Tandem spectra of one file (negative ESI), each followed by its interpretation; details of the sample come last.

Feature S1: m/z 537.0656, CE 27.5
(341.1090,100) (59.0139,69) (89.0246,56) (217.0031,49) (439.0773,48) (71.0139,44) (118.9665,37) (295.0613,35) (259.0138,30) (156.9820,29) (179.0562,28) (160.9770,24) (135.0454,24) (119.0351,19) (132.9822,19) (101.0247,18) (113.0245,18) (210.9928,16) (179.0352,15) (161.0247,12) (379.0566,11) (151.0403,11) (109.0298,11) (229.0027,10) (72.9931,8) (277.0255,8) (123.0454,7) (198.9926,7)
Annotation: Fragments with one fitting formula: 123.0454 C7H7O2-, 119.0351 C4H7O4-, 113.0245 C5H5O3-, 109.0298 C6H5O2-, 101.0247 C4H5O3-, 89.0246 C3H5O3-, 72.9931 C2HO3-, 71.0139 C3H3O2-, 59.0139 C2H3O2-. Commonly read as 113.0245 (hexuronic acid or hexose fragment), 89.0246 (lactate), though other structures fit. No formula scored well. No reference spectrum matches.

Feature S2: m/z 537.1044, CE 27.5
(339.0511,100)[C18H11O7-] (109.0297,77)[C6H5O2-] (295.0615,72)[C17H11O5-] (185.0245,38) (277.0508,17)[C17H9O4-] (135.0454,16)[C8H7O2-] (279.0302,12) (267.0667,12)[C16H11O4-] (186.0322,11)[C11H6O3-•] (280.0377,11) (159.0453,10)[C10H7O2-] (197.0455,9)[C9H9O5-] (72.9932,8)[C2HO3-] (249.0551,8)[C16H9O3-] (179.0351,7)[C9H7O4-] (225.0560,6)[C14H9O3-] (161.0249,6)[C9H5O3-] (269.0826,6)[C16H13O4-] (252.0425,5) (239.0723,5)[C15H11O3-] (229.0136,4) (293.0449,4) (340.0546,4) (224.0477,3) (149.0246,3) (147.0453,3) (251.0349,3) (296.0644,3)
Annotation: Tentatively O=C(OC(Cc1ccc(O)c(O)c1)C(=O)O)C1=Cc2cc(O)c(O)cc2C(c2ccc(O)c(O)c2)C1C(=O)O or a related isomer (C27H22O12, [M-H]-). Confidence 0.50.
Possible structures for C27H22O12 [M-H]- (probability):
- 9% O=C(OC(Cc1ccc(O)c(O)c1)C(=O)O)C1=Cc2cc(O)c(O)cc2C(c2ccc(O)c(O)c2)C1C(=O)O
- 3% O=C(O)C=Cc1ccc(O)c(O)c1C(=Cc1ccc(O)c(O)c1)C(=O)OC(Cc1ccc(O)c(O)c1)C(=O)O
- 88% none of these

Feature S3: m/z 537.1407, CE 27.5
(161.0246,100)[C9H5O3-] (135.0454,96)[C8H7O2-] (179.0351,58)[C9H7O4-] (333.2072,46) (133.0297,43)[C8H5O2-] (339.0873,35)[C19H15O6-] (160.0168,23) (281.0666,18)[C13H13O7-] (72.9931,15)[C2HO3-] (221.0454,14)[C11H9O5-] (109.0297,12)[C6H5O2-] (132.0219,12) (251.0565,12)[C12H11O6-] (59.0139,11)[C2H3O2-] (134.0378,11)[C8H6O2-•] (177.0195,11)[C9H5O4-] (303.1971,11) (341.0878,11)[C15H17O9-] (295.0611,10)[C17H11O5-] (197.0457,10)[C9H9O5-] (175.0402,9)[C10H7O3-] (151.0403,9)[C8H7O3-] (123.0452,8)[C7H7O2-] (313.0729,6)[C17H13O6-] (177.0559,6)[C10H9O3-] (315.1961,5) (185.0244,5) (159.0454,5)[C10H7O2-]
Annotation: Best ion formula, uncertain: C28H25O11-. Confidence 0.83.
Possible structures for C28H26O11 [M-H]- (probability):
- 14% CC1(C)OC(=O)C2(C=CC(OC(=O)C=Cc3ccc(O)c(O)c3)C(OC(=O)C=Cc3ccc(O)c(O)c3)C2)O1
- 86% none of these

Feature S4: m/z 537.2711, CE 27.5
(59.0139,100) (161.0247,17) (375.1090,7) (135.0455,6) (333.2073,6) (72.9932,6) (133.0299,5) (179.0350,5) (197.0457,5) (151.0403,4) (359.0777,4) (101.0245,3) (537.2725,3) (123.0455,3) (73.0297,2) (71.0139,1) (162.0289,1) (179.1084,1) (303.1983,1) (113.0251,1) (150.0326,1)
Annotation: Ranked ion formulas (unconfirmed): C28H41O10- 0.86; C29H37N4O6- 0.09. Under C28H41O10-: fragments: 333.2073 C20H29O4-, 197.0457 C9H9O5-, 179.0350 C9H7O4-, 161.0247 C9H5O3-, 151.0403 C8H7O3-, 135.0455 C8H7O2-, 133.0299 C8H5O2-, 72.9932 C2HO3-, 59.0139 C2H3O2-. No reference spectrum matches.

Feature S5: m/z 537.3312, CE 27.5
(255.2332,100)[C16H31O2-] (480.3101,71)[C23H47NO7P- (loss of C2H3NO)] (78.9591,19)[O3P-] (224.0686,8)[C7H15NO5P-] (152.9962,5)[C3H6O5P-] (256.2374,4) (481.3153,4) (135.0454,3) (179.0355,3) (168.0434,2) (295.0594,2) (409.2380,2) (65.0809,2) (162.1573,1) (512.3304,1) (109.0297,1) (161.0239,1)
Annotation: Ion C25H50N2O8P-, likely [M-H]- of C25H51N2O8P; structure open. Confidence 0.83.
Possible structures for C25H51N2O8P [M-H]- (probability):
- 15% CCCCCCCCCCCCCCCC(=O)OCC(COP(=O)(O)OCCN(C)C)OC(=O)NC (in silico)
- 85% none of these

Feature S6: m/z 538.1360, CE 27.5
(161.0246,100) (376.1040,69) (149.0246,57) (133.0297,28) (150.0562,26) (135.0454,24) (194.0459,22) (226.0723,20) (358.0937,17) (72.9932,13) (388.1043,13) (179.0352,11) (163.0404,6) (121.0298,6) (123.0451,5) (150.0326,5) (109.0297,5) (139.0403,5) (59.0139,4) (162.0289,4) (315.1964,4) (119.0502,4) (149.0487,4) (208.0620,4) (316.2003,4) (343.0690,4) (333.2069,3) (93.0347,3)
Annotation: Ranked ion formulas (unconfirmed): C27H24NO11- 0.80. If right, neutral C27H25NO11, [M-H]-. Under C27H24NO11-: assigned ions: 388.1043 C19H18NO8-, 376.1040 C18H18NO8-, 358.0937 C18H16NO7-, 226.0723 C10H12NO5-, 194.0459 C9H8NO4-, 179.0352 C9H7O4-, 163.0404 C9H7O3-, 161.0246 C9H5O3-, 150.0562 C8H8NO2-, 149.0246 C8H5O3-, 139.0403 C7H7O3-, 135.0454 C8H7O2-, 133.0297 C8H5O2-, 123.0451 C7H7O2-, 121.0298 C7H5O2-, 109.0297 C6H5O2-, 72.9932 C2HO3-, 59.0139 C2H3O2-. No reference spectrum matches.

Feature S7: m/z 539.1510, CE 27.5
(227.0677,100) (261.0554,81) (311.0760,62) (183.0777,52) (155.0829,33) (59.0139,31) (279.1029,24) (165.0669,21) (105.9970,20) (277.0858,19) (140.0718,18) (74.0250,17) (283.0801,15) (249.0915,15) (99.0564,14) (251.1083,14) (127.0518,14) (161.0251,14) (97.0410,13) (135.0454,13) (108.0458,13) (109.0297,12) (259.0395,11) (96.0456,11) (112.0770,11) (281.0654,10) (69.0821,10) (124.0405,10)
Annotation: Fragments with one fitting formula: 155.0829 C7H11N2O2-, 140.0718 C7H10NO2-, 127.0518 C5H7N2O2-, 124.0405 C6H6NO2-, 112.0770 C6H10NO-, 109.0297 C6H5O2-, 108.0458 C6H6NO-, 99.0564 C4H7N2O-, 97.0410 C4H5N2O-, 96.0456 C5H6NO-, 74.0250 C2H4NO2-, 59.0139 C2H3O2-. Commonly read as 74.0250 (glycinate), though other structures fit. No formula scored well. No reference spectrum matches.

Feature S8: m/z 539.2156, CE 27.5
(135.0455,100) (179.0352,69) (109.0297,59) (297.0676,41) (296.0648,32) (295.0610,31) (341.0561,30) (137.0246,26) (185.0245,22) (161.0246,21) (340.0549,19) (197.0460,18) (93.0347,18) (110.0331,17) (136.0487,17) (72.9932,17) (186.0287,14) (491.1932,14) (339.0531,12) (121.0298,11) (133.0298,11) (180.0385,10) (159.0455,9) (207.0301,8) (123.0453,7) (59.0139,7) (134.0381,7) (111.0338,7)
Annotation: Fragments with one fitting formula: 123.0453 C7H7O2-, 109.0297 C6H5O2-, 93.0347 C6H5O-, 72.9932 C2HO3-, 59.0139 C2H3O2-. Commonly read as 93.0347 (phenolate), though other structures fit. No formula scored well. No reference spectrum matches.
